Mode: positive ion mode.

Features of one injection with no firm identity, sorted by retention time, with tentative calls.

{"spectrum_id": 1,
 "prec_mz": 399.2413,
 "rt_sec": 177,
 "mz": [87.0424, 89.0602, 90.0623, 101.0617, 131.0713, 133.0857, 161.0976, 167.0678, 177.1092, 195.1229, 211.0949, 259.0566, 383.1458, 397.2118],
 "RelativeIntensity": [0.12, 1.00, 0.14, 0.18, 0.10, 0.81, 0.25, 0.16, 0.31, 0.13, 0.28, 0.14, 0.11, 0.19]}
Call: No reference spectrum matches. Formula: undetermined. Low-mass fragments fit 133.0857 C6H13O3+, 89.0602 C4H9O2+. Commonly read as 133.0857 (polyethylene glycol unit), 89.0602 (polyethylene glycol unit), though other structures fit.

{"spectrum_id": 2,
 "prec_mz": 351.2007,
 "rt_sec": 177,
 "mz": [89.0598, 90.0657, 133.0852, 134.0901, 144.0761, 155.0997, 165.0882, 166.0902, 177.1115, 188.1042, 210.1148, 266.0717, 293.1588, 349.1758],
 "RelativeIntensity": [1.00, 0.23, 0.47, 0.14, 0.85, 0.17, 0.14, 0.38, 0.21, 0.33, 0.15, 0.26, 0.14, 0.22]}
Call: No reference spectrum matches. Formula: undetermined. Low-mass fragments fit 144.0761 C5H10N3O2+, 89.0598 C4H9O2+. Commonly read as 89.0598 (polyethylene glycol unit), though other structures fit.

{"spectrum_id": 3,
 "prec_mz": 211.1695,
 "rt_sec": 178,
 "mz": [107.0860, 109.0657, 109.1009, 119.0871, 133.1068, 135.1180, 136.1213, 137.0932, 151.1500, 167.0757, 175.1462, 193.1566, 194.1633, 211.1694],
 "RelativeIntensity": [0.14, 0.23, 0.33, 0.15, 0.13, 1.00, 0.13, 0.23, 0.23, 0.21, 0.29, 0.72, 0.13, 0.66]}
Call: Composition C13H23O2+; not identified further. A better scan would help confirm this.

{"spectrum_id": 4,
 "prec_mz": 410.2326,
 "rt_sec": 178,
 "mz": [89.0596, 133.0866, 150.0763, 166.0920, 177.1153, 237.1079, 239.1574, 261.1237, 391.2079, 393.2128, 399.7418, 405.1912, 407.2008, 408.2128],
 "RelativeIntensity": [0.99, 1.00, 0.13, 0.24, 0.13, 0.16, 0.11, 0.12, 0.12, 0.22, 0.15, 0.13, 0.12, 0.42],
 "ion": ["", "", "C5H12NO4+", "", "C11H15NO+•", "", "", "", "", "", "", "", "", ""]}
Call: Best ion formula, uncertain: C25H32NO4+.

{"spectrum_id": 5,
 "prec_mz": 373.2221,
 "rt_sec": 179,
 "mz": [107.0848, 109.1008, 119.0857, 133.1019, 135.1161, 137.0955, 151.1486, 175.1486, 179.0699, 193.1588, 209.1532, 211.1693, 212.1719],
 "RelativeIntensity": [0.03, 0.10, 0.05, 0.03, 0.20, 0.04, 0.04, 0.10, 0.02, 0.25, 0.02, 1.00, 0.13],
 "ion": ["", "C8H13+", "C9H11+", "", "C10H15+", "C9H13O+", "C11H19+", "C13H19+", "", "C13H21O+", "", "C13H23O2+", ""]}
Call: Tentatively CC1=C(CCC(C)OC2OC(CO)C(O)C(O)C2O)C(C)(C)CC(=O)C1 or a related isomer (C19H32O7, [M+H]+). Class: Fatty Acyls.
Candidates for C19H32O7 [M+H]+, with the chance of each: CC1=C(CCC(C)OC2OC(CO)C(O)C(O)C2O)C(C)(C)CC(=O)C1: 0.56; something else: 0.44

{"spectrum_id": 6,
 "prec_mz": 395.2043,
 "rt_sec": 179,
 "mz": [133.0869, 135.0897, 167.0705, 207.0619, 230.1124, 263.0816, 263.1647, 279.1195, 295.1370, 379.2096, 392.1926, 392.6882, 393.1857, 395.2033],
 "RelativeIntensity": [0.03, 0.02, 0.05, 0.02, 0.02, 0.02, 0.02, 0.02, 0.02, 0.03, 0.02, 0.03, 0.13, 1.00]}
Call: Composition C19H32NaO7+; not identified further. This ion alone may not settle the call.

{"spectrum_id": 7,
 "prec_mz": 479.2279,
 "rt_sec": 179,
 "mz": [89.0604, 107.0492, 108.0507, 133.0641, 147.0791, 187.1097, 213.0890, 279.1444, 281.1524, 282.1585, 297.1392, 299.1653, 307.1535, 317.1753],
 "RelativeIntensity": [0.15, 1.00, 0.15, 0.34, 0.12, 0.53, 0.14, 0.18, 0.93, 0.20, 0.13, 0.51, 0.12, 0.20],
 "ion": ["C4H9O2+", "C7H7O+", "", "C9H9O+", "", "", "", "C12H23O7+", "C19H21O2+", "", "", "C19H23O3+", "C17H23O5+", "C19H25O4+"]}
Call: C25H35O9+; most likely C25H34O9 as [M+H]+. No structure assigned.
Candidates for C25H34O9 [M+H]+, with the chance of each: OCC1OC(OC(CCc2ccc(O)cc2)CC(O)CCc2ccc(O)cc2)C(O)C(O)C1O: 0.38; OCC1OC(OC(CCc2ccc(O)cc2)C(O)CCCc2ccc(O)cc2)C(O)C(O)C1O: 0.06; OCC1OC(OC(CCCCc2ccc(O)c(O)c2)CCc2ccc(O)cc2)C(O)C(O)C1O: 0.05; something else: 0.51

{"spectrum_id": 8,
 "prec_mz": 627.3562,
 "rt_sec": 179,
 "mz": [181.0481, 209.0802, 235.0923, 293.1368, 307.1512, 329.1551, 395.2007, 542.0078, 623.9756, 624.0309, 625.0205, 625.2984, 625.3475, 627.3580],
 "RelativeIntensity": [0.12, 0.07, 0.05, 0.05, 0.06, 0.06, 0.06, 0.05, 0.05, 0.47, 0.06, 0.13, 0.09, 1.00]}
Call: Best ion formula, uncertain: C27H56NaO14+. This ion alone may not settle the call.
